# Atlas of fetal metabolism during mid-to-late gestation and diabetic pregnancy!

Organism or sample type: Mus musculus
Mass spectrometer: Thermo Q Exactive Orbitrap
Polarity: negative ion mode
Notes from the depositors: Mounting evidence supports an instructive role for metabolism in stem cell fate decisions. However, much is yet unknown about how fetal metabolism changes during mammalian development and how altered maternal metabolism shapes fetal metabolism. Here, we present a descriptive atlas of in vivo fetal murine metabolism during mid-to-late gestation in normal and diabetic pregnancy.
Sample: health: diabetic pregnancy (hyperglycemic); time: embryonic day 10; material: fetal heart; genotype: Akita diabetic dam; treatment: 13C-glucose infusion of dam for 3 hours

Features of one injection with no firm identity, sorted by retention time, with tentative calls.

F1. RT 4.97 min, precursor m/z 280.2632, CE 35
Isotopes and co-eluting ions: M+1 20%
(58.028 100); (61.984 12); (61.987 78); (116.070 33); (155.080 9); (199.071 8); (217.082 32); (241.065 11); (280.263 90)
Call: Ion formula C18H34NO-; adduct and structure open. Much of the strong signal is not assigned to this ion.

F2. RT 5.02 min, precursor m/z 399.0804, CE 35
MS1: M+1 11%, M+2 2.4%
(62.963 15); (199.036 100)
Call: The ion at 199.036 would be the monomer if this is a proton-bound dimer. Tentative formulas, best first: C12H20N2O11P- (69% of fragment height).

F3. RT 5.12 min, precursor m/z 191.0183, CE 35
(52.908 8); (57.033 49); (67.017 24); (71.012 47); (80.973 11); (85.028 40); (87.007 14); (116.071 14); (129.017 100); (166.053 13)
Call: Ion formula C6H7O7-; adduct and structure open. Much of the strong signal is not assigned to this ion.

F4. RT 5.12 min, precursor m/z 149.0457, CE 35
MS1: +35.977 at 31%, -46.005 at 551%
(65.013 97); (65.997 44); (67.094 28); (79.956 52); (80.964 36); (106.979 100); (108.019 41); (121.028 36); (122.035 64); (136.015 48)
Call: Ion formula C5H9O5-; adduct and structure open. A better scan would help confirm this. Much of the strong signal is not assigned to this ion.

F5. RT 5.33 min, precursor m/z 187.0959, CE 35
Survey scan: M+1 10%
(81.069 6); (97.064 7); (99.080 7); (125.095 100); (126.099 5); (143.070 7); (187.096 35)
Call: Ion formula C9H15O4-; adduct and structure open. A better scan would help confirm this. Much of the strong signal is not assigned to this ion.

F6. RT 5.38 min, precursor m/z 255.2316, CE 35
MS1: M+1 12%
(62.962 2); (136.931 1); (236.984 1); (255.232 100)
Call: Likely formula C16H32O2 ([M-H]-, ion C16H31O2-).

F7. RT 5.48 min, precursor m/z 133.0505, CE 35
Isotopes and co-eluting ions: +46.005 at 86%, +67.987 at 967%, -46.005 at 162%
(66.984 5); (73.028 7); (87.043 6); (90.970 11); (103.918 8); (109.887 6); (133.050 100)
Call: Ion formula probably C5H9O4-.

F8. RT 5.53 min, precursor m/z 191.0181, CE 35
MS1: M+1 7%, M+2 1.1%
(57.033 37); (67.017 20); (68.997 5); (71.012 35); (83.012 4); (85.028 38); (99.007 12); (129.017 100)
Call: Ion formula C6H7O7-; adduct and structure open. Much of the strong signal is not assigned to this ion.
